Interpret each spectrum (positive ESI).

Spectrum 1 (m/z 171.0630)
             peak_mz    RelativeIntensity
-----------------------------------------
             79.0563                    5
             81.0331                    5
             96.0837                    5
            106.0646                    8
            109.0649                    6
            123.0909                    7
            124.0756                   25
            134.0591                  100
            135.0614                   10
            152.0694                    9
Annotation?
Low-mass fragments fit 106.0646 C7H8N+. Formula: undetermined. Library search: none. tR 0.3 min.

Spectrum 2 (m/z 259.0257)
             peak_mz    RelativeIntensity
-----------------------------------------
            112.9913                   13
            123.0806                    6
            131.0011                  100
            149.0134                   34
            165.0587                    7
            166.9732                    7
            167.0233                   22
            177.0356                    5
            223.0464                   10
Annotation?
Reads as metal adduct ion. (p = 0.82). tR 1.0 min.

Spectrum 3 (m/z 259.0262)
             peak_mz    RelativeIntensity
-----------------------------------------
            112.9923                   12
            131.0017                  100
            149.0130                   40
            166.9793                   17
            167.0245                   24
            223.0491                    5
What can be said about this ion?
Reads as metal adduct ion. (p = 0.82). tR 1.6 min.

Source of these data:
Sample origin: Ceratotherium simum simum
Acquired on: maXis
Preparation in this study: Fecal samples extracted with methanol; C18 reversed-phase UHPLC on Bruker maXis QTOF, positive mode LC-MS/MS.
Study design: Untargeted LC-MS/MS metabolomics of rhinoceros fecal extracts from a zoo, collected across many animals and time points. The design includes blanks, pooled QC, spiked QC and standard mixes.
This injection: method: C18 UHPLC, Bruker maXis QTOF, positive mode; extract: methanol; material: feces
Title: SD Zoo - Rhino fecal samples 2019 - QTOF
